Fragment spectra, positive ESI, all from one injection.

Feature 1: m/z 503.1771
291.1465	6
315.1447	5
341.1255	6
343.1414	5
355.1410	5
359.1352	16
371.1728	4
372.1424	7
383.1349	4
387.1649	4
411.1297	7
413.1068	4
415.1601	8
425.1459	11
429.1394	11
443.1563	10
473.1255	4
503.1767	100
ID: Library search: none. No formula scored well. Precursor loses C2H4O2 to 443.1563, C6H10O5 to 341.1255. Eluted at 4.7 min.

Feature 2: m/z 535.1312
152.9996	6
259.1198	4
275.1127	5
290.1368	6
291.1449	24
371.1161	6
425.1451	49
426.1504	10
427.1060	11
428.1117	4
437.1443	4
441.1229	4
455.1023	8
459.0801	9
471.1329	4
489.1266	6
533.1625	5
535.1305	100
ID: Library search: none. Formula candidates: C31H23N2O5S+ (96% of fragment height). Precursor loses CH2O2 to 489.1266. Eluted at 5.7 min.

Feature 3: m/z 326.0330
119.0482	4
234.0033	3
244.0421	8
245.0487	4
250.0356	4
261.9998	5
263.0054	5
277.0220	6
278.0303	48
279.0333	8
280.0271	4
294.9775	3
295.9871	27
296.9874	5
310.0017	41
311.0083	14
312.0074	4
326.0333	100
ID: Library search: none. Formula candidates: C13H12NO7S+ (89% of fragment height). If right, neutral C13H11NO7S, [M+H]+. Under C13H12NO7S+: peaks explained: 310.0017 C12H8NO7S+, 295.9871 C11H6NO7S+, 280.0271 C12H10NO5S+, 261.9998 C8H8NO7S+, 119.0482 C8H7O+. Precursor loses CH4S to 278.0303. Eluted at 6.0 min.

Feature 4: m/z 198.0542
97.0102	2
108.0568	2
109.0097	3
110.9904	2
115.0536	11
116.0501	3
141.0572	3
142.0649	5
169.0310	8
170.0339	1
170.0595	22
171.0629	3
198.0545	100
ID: Likely formula C12H7NO2 ([M+H]+, ion C12H8NO2+). Eluted at 6.3 min.
Peak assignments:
  m/z 198.0545 precursor
  m/z 170.0595 C11H8NO+
  m/z 142.0649 C10H8N+
  m/z 141.0572 C10H7N+•
  m/z 116.0501 C8H6N+
  m/z 115.0536 C9H7+
Possible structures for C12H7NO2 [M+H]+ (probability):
  3H-Phenoxazin-3-one, O=c1ccc2nc3ccccc3oc-2c1 0.19
  none of these 0.81

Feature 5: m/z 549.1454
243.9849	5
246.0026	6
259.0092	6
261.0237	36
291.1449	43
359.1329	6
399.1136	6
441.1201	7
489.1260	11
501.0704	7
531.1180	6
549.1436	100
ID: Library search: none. Formula candidates: C21H30N2O13P+ (85% of fragment height); C26H26N2NaO10+ (85% of fragment height). Precursor loses C2H4O2 to 489.1260. Eluted at 6.5 min.

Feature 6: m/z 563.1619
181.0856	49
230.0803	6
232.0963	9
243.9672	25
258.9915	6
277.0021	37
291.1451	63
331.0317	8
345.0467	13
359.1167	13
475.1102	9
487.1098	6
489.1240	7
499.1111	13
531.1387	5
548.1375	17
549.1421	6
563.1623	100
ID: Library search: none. Formula candidates: C22H32N2O13P+ (100% of fragment height). Eluted at 7.0 min.

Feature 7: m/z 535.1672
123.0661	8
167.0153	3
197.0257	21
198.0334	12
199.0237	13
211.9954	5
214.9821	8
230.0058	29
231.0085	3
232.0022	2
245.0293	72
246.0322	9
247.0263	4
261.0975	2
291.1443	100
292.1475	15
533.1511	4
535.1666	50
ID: Best ion formula, uncertain: C24H31N4O6S2+. Another ion of the same compound would help confirm this. Eluted at 7.5 min.
Peak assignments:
  m/z 535.1666 precursor
  m/z 214.9821 C8H7O3S2+
  m/z 197.0257 C9H9O3S+
  m/z 123.0661 C5H7N4+

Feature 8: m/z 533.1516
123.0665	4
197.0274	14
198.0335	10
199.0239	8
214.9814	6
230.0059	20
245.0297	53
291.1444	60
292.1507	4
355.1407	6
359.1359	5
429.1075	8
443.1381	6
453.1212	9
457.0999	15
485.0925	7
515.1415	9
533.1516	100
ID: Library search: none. Formula candidates: C26H26N2NaO9+ (95% of fragment height). Precursor loses H2O to 515.1415. Eluted at 7.6 min.

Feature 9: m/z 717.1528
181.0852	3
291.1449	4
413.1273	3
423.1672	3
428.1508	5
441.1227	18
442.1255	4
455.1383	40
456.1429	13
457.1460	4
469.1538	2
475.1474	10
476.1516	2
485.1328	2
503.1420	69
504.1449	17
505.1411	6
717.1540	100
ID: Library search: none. Formula candidates: C29H34ClN2O17+ (98% of fragment height). Eluted at 8.1 min.

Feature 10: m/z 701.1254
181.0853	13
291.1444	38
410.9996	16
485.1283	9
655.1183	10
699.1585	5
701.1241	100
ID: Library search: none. Formula candidates: C33H30ClO15+ (89% of fragment height). Precursor loses CH2O2 to 655.1183. Eluted at 8.8 min.

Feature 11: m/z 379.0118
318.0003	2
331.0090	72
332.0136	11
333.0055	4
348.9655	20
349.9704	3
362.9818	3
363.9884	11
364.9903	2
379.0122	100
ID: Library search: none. Formula candidates: C16H11O9S+ (95% of fragment height). If right, neutral C16H10O9S, [M+H]+. Precursor loses CH4S to 331.0090. Eluted at 9.1 min.

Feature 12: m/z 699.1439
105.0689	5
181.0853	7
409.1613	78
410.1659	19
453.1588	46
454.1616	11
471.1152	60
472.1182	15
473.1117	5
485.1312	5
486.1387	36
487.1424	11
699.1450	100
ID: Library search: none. Formula candidates: C33H32O15P+ (100% of fragment height). Eluted at 9.2 min.

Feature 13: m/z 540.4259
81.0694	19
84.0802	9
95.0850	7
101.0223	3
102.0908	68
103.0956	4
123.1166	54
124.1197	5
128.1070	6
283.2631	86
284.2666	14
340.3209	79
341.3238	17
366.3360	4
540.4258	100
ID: Likely formula C31H57NO6 ([M+H]+, ion C31H58NO6+). Likely class: Fatty Acyls. Eluted at 15.2 min.
Peak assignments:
  m/z 540.4258 precursor
  m/z 366.3360 C23H44NO2+
  m/z 340.3209 C21H42NO2+
  m/z 283.2631 C18H35O2+
  m/z 128.1070 C7H14NO+
  m/z 123.1166 C9H15+
  m/z 102.0908 C5H12NO+
  m/z 95.0850 C7H11+
  m/z 84.0802 C5H10N+
  m/z 81.0694 C6H9+
Possible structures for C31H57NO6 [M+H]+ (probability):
  CCCCCCCCCCCCCCCC(=O)OCCN1C(C)(C)CC(OC(=O)CCC(=O)O)CC1(C)C (in silico) 0.23
  none of these 0.77

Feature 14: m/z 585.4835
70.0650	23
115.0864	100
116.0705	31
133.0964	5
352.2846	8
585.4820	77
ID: Best ion formula, uncertain: C33H65N2O6+. Likely class: Carboxylic acids and derivatives. Eluted at 19.1 min.
Peak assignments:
  m/z 585.4820 precursor
  m/z 352.2846 C21H38NO3+
  m/z 133.0964 C5H13N2O2+
  m/z 116.0705 C5H10NO2+
  m/z 115.0864 C5H11N2O+
  m/z 70.0650 C4H8N+

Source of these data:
Sample origin: Burkholderia cenocepacia
MS platform: impact II
This injection: extract: ethyl acetate; strain: J2315; genotype: wild type; method: positive mode, impact II; medium: M9 minimal medium
Study: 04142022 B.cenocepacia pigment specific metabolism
